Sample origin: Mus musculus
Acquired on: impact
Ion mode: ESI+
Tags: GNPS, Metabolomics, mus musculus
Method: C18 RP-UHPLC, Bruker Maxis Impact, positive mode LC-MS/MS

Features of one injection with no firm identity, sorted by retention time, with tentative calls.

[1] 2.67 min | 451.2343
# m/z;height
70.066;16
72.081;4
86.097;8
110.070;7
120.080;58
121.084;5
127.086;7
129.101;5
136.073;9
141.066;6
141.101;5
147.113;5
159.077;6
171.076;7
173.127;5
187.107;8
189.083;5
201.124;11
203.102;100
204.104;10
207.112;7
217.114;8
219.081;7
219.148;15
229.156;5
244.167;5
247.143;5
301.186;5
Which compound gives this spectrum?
Fragments with one fitting formula: 127.086 C6H11N2O+, 110.070 C5H8N3+.

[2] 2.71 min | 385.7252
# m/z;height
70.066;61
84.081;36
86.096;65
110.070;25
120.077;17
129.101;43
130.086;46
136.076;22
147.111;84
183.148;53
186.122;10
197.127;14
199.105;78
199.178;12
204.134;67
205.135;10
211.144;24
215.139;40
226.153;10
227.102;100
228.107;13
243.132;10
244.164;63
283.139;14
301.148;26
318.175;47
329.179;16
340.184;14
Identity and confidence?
Fragments with one fitting formula: 147.111 C6H15N2O2+, 136.076 C8H10NO+, 130.086 C6H12NO2+, 110.070 C5H8N3+, 86.096 C5H12N+, 84.081 C5H10N+.

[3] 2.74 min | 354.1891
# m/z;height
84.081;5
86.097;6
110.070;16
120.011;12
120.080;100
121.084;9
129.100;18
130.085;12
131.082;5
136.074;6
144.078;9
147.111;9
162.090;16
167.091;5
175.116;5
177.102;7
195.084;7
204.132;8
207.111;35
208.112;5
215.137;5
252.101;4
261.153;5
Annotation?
Fragments with one fitting formula: 110.070 C5H8N3+.

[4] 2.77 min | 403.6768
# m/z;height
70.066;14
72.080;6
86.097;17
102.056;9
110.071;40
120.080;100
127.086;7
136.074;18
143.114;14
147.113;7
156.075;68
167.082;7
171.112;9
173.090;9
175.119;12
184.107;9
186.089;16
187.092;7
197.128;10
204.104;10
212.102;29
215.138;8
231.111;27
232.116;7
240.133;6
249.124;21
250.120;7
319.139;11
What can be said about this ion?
Fragments with one fitting formula: 156.075 C6H10N3O2+, 127.086 C6H11N2O+, 86.097 C5H12N+, 72.080 C4H10N+.

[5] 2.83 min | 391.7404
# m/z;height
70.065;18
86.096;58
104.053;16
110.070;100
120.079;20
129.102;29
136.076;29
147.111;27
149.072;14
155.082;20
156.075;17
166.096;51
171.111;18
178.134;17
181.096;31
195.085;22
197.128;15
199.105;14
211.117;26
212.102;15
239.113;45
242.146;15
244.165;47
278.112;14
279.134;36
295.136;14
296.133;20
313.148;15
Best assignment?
Fragments with one fitting formula: 156.075 C6H10N3O2+, 147.111 C6H15N2O2+, 136.076 C8H10NO+, 129.102 C6H13N2O+, 110.070 C5H8N3+, 86.096 C5H12N+, 70.065 C4H8N+.

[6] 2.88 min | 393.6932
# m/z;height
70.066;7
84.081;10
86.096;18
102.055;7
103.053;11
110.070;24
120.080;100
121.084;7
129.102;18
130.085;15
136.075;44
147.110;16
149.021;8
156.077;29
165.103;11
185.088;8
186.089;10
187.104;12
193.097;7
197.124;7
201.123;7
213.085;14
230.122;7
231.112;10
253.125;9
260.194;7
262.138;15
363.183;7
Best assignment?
Fragments with one fitting formula: 136.075 C8H10NO+, 129.102 C6H13N2O+, 110.070 C5H8N3+, 103.053 C8H7+, 102.055 C4H8NO2+, 86.096 C5H12N+, 84.081 C5H10N+.

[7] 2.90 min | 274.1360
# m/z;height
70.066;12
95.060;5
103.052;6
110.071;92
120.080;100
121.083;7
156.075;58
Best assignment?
Not annotated.

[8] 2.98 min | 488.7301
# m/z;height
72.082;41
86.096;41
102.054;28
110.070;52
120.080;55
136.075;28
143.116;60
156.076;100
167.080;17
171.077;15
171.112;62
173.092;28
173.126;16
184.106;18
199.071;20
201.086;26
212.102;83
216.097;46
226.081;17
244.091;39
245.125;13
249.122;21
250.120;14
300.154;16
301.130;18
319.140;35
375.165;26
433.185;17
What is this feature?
Fragments with one fitting formula: 136.075 C8H10NO+, 110.070 C5H8N3+, 102.054 C4H8NO2+, 86.096 C5H12N+.

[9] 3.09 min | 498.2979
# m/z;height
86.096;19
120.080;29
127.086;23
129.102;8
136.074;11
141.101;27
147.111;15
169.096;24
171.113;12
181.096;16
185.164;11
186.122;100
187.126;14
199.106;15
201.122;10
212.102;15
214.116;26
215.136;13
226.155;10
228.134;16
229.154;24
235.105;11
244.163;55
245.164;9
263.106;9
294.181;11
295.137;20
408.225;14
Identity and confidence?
Fragments with one fitting formula: 141.101 C7H13N2O+, 129.102 C6H13N2O+, 86.096 C5H12N+.

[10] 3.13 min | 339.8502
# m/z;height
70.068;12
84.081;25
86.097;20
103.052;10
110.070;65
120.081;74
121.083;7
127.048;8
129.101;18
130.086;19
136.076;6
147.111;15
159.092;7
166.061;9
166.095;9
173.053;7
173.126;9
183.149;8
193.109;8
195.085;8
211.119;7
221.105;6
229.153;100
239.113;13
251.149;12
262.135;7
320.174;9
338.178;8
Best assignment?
Fragments with one fitting formula: 130.086 C6H12NO2+, 110.070 C5H8N3+, 86.097 C5H12N+, 84.081 C5H10N+.

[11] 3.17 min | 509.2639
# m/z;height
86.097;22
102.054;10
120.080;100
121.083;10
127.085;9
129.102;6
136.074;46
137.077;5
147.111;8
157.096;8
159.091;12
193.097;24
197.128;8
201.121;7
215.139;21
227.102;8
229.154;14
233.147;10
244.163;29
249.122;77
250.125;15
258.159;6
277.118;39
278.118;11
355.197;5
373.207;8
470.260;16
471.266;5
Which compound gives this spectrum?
Fragments with one fitting formula: 159.091 C10H11N2+, 147.111 C6H15N2O2+, 129.102 C6H13N2O+, 102.054 C4H8NO2+.

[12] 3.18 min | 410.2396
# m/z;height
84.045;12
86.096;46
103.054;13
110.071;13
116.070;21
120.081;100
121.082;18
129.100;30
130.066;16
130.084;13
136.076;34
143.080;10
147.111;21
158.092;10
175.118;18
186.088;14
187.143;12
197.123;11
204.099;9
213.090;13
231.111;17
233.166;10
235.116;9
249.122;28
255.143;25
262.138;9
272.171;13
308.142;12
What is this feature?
Fragments with one fitting formula: 143.080 C6H11N2O2+, 116.070 C5H10NO2+, 103.054 C8H7+, 86.096 C5H12N+.

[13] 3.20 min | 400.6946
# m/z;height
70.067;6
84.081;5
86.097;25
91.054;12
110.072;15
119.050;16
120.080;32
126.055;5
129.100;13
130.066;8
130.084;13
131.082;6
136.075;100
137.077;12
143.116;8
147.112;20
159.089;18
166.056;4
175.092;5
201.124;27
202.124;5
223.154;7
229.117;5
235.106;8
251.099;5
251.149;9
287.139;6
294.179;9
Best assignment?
Fragments with one fitting formula: 136.075 C8H10NO+, 91.054 C7H7+, 86.097 C5H12N+, 84.081 C5H10N+.

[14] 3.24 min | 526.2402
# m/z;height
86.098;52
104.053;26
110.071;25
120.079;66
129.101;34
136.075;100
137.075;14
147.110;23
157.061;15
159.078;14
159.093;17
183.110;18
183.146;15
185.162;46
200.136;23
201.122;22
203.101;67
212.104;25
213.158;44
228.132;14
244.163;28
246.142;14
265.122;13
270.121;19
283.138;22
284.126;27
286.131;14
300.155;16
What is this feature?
Not annotated.

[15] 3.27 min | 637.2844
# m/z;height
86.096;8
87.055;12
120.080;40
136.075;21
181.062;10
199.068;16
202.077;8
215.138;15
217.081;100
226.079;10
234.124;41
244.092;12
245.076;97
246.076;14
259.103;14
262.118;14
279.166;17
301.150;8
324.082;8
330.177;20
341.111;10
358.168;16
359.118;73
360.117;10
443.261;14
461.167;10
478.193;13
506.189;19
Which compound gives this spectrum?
Fragments with one fitting formula: 136.075 C8H10NO+, 87.055 C3H7N2O+, 86.096 C5H12N+.

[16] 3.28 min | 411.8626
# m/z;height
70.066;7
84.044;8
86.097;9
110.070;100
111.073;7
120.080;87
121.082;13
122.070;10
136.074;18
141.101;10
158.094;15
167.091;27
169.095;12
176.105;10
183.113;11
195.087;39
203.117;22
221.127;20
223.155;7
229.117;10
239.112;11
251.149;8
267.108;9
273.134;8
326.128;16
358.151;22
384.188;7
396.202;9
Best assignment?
Fragments with one fitting formula: 122.070 C6H8N3+, 110.070 C5H8N3+, 84.044 C4H6NO+.

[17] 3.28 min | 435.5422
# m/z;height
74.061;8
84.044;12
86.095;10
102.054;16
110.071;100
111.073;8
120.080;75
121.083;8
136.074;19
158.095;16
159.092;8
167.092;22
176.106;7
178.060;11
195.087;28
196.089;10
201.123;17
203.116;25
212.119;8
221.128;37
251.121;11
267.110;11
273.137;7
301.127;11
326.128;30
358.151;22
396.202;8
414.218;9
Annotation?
Fragments with one fitting formula: 158.095 C11H12N+, 102.054 C4H8NO2+, 86.095 C5H12N+, 84.044 C4H6NO+.

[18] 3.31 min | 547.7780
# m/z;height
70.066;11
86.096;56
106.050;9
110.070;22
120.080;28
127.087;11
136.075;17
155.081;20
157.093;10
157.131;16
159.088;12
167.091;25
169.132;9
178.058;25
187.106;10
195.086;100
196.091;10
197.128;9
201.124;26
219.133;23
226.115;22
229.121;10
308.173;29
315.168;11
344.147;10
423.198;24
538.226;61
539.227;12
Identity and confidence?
Fragments with one fitting formula: 136.075 C8H10NO+, 110.070 C5H8N3+, 106.050 C3H8NO3+, 86.096 C5H12N+.

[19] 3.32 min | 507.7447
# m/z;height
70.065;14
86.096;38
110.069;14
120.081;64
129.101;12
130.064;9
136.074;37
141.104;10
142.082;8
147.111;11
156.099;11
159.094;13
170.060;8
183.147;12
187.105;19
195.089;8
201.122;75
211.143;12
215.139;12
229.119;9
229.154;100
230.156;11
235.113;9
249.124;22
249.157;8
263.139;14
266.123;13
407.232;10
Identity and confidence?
Fragments with one fitting formula: 147.111 C6H15N2O2+, 130.064 C9H8N+, 86.096 C5H12N+, 70.065 C4H8N+.
